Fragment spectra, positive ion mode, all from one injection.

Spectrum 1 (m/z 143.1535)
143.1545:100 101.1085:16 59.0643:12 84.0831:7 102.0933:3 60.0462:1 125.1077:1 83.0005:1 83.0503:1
Ion C8H19N2+, likely [M+H]+ of C8H18N2; structure open. RT 2.3 min.

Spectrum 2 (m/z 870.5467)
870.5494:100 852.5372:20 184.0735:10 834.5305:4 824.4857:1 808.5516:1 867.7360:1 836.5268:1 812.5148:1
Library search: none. No confident formula. Neutral losses: H2O to 852.5372, 2 H2O to 834.5305. RT 2.3 min.

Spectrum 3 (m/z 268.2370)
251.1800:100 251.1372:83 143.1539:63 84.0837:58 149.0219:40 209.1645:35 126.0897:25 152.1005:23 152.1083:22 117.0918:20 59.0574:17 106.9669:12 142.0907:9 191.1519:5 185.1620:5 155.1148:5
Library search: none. No confident formula. Neutral losses: C3H9N to 209.1645. Low-mass fragments fit 143.1539 C8H19N2+. RT 2.3 min.

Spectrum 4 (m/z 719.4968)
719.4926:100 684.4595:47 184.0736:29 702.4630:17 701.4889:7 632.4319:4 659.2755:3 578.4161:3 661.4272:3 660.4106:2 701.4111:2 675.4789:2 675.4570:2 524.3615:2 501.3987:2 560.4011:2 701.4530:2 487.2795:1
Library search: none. Tentative formulas, best first: C44H67N2O6+ 0.15. Neutral losses: H2O to 701.4889, H2O + NH3 to 684.4595. RT 2.3 min.

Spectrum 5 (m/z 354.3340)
354.3375:100[C22H44NO2+ (precursor)] 337.3090:23[C22H41O2+ (NH3 lost)] 319.3024:12[C22H39O+ (H2O + NH3 lost)] 336.3258:6[C22H42NO+ (H2O lost)] 175.1467:4 95.0873:4 97.1017:3[C7H13+] 337.2129:3 81.0720:3 69.0720:3 309.3092:3 83.0873:3 109.1033:2 337.3319:2 111.1186:2 57.0735:2 212.2047:2 309.3205:2
The ion is C22H44NO2+. A better scan would help confirm this. Estimated probability 0.93. RT 2.5 min.

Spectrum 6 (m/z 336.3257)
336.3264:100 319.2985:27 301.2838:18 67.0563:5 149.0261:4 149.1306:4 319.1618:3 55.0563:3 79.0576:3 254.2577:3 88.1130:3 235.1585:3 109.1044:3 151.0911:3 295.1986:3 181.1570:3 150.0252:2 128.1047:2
Tentatively the lipid FA 22:2 amide (C22H41NO, [M+H]+). RT 2.6 min.

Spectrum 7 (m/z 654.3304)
637.3059:100[C33H51O8P2+ (NH3 lost)] 581.2431:43[C29H43O8P2+ (C4H11N lost)] 654.3333:22[C33H54NO8P2+ (precursor)] 525.1801:10[C25H35O8P2+] 393.0835:3 337.0241:2
Tentatively CC(C)(C)c1ccc(OP2(=O)OCC3(CO2)COP(=O)(Oc2ccc(C(C)(C)C)cc2C(C)(C)C)OC3)c(C(C)(C)C)c1 (C33H50O8P2, [M+NH4]+). Estimated probability 0.63. RT 2.6 min.
Ranked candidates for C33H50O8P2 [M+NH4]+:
- CC(C)(C)c1ccc(OP2(=O)OCC3(CO2)COP(=O)(Oc2ccc(C(C)(C)C)cc2C(C)(C)C)OC3)c(C(C)(C)C)c1, p=63%
- something else, p=37%

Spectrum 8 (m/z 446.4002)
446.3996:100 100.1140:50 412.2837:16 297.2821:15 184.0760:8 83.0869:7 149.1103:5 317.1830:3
Ion formula probably C29H52NO2+. A better scan would help confirm this. RT 2.7 min.

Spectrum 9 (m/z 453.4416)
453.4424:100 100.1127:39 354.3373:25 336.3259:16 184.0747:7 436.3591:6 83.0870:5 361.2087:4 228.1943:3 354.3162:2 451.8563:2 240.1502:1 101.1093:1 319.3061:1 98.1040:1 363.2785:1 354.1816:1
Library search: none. Tentative formulas, best first: C28H57N2O2+ 0.33. Low-mass fragments fit 100.1127 C6H14N+. RT 2.7 min.

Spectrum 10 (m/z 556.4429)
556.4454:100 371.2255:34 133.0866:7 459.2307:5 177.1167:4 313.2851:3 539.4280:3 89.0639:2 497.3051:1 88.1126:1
Ion formula probably C28H62NO9+. A better scan would help confirm this. RT 2.7 min.

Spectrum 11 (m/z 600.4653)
600.4736:100[C30H66NO10+ (precursor)] 415.2563:25[C18H39O10+] 341.3074:8 334.0999:7 237.1130:6[C13H17O4+] 364.2590:6 133.0874:6[C6H13O3+] 162.0883:5 177.1127:5[C8H17O4+] 459.3306:5 415.2358:3 97.1077:3 211.0916:3 184.0813:3 89.0614:3 583.4355:3 459.2126:2 163.0683:2
[M+NH4]+ of C30H62O10; a weak lead is Polidocanol, CCCCCCCCCCCCOCCOCCOCCOCCOCCOCCOCCOCCOCCO or something close to it. Estimated probability 0.64. RT 2.7 min.
Ranked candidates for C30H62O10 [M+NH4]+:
- Polidocanol, CCCCCCCCCCCCOCCOCCOCCOCCOCCOCCOCCOCCOCCO, p=64%
- something else, p=36%

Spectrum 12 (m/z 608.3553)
467.3385:100[C27H47O6+] 184.0743:36 341.3062:34[C21H41O3+] 449.3646:16[C28H49O4+] 455.3598:3 310.3083:3 606.4688:3 590.3785:3 548.3351:3
Ion formula probably C29H55NO10P+. Class: Glycerophospholipids. Estimated probability 0.85. RT 2.7 min.

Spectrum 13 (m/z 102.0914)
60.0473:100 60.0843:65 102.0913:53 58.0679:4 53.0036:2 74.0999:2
Ion formula probably C5H12NO+. RT 2.7 min.

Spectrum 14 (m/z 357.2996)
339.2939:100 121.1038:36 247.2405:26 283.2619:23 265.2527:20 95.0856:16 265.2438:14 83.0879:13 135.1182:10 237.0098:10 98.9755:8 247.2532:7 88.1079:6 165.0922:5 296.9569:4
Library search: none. No confident formula. Low-mass fragments fit 135.1182 C10H15+, 95.0856 C7H11+. RT 2.7 min.

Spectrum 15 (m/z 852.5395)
852.5380:100[C46H79NO11P+ (precursor)] 834.5284:15[C46H77NO10P+ (H2O lost)] 184.0735:11 816.5240:3 757.4675:1[C40H70O11P+ (C6H9N lost)] 793.4664:1[C43H70O11P+ (C3H9N lost)] 669.4487:1 633.4666:1
Ion C46H79NO11P+, likely [M+H]+ of C46H78NO11P; structure open. Class: Glycerophospholipids. This ion alone may not settle the call. Estimated probability 0.84. RT 2.8 min.

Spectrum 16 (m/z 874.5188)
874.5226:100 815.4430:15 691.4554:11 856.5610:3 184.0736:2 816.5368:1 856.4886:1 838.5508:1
Ion C46H78NNaO11P+, likely [M+Na]+ of C46H78NO11P; structure open. RT 2.8 min.

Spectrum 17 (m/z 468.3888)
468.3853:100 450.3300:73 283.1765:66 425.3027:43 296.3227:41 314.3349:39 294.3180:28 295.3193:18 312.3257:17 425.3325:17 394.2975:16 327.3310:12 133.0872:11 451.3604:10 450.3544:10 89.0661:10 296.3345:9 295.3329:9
The ion is C24H54NO7+. A better scan would help confirm this. RT 2.8 min.

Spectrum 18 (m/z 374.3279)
357.2995:100[C21H41O4+ (NH3 lost)] 339.2903:74[C21H39O3+ (H2O + NH3 lost)] 265.2536:69[C18H33O+] 374.3250:26[C21H44NO4+ (precursor)] 247.2391:19 283.2645:15[C18H35O2+ (C3H9NO2 lost)] 135.1170:9[C10H15+] 121.0997:8 69.0741:6 95.0913:5 163.1526:5 83.0843:4 57.0762:4 149.1309:3 149.1437:3 109.1076:3 123.1170:3 356.2883:3
Likely the lipid MG 18:1 (C21H40O4, [M+NH4]+). Estimated probability 0.90. RT 2.8 min.

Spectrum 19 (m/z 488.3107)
488.3117:100[C23H48NNaO6P+ (precursor)] 445.2721:59[C21H43NaO6P+ (C2H5N lost)] 471.3244:9 176.9913:7 486.7527:3 427.2542:3 365.3045:3[C21H42NaO3+] 359.2327:2 88.1114:2 194.9977:1 100.1090:1 359.2100:1
Tentatively the lipid LPE O-18:1 (C23H48NO6P, [M+Na]+). Estimated probability 0.69. RT 2.9 min.

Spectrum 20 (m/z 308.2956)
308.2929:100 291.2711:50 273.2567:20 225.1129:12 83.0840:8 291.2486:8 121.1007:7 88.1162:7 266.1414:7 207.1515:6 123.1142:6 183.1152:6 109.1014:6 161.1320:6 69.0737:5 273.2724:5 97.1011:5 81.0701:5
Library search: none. Tentative formulas, best first: C20H38NO+ 0.80. If right, neutral C20H37NO, [M+H]+. If C20H38NO+: main product ions: 291.2711 C20H35O+, 273.2567 C20H33+, 161.1320 C12H17+, 121.1007 C9H13+, 109.1014 C8H13+, 97.1011 C7H13+, 81.0701 C6H9+. Neutral losses: NH3 to 291.2711. RT 2.9 min.

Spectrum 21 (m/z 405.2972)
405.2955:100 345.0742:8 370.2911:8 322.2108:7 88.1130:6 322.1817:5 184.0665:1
The ion is C23H42NaO4+. This ion alone may not settle the call. RT 3.0 min.

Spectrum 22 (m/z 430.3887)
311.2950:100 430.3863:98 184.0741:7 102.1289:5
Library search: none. Tentative formulas, best first: C25H52NO4+ 0.83. If C25H52NO4+: peaks explained: 311.2950 C20H39O2+, 102.1289 C6H16N+. RT 3.0 min.

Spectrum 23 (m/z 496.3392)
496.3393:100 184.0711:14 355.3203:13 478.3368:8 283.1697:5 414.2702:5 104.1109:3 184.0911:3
The ion is C24H51NO7P+. A better scan would help confirm this. RT 3.0 min.

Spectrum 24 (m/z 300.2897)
283.2640:100[C18H35O2+ (NH3 lost)] 265.2524:63[C18H33O+ (H2O + NH3 lost)] 283.1783:27 247.2469:26 300.2867:18 163.1483:12[C12H19+] 149.1342:11 213.1851:11[C13H25O2+ (C5H13N lost)] 125.0996:10 135.1159:9 89.0627:8 199.1678:8 177.1643:8 121.1032:6 171.1356:6 97.1021:6[C7H13+] 282.2780:5[C18H36NO+ (H2O lost)] 81.0733:5
Likely the lipid FA 18:1 (C18H34O2, [M+NH4]+). A better scan would help confirm this. Estimated probability 0.74. RT 3.0 min.

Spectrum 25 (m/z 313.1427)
149.0236:100[C8H5O3+] 91.0559:51 313.1438:39[C19H21O4+ (precursor)] 205.0860:36[C12H13O3+] 91.0679:10 65.0405:7 296.1725:4 296.2236:4 225.0641:3
[M+H]+ of C19H20O4; probably Benzyl butyl phthalate, CCCCOC(=O)c1ccccc1C(=O)OCc1ccccc1 or a near isomer. Class: Benzene and substituted derivatives. A better scan would help confirm this. Estimated probability 0.80. RT 3.0 min.
Ranked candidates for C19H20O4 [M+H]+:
- Benzyl butyl phthalate, CCCCOC(=O)c1ccccc1C(=O)OCc1ccccc1, p=80%
- something else, p=20%

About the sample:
Source: Mus musculus
Enos background: +/+
Health: control
Material: kidney
Genotype: db/m
Dataset: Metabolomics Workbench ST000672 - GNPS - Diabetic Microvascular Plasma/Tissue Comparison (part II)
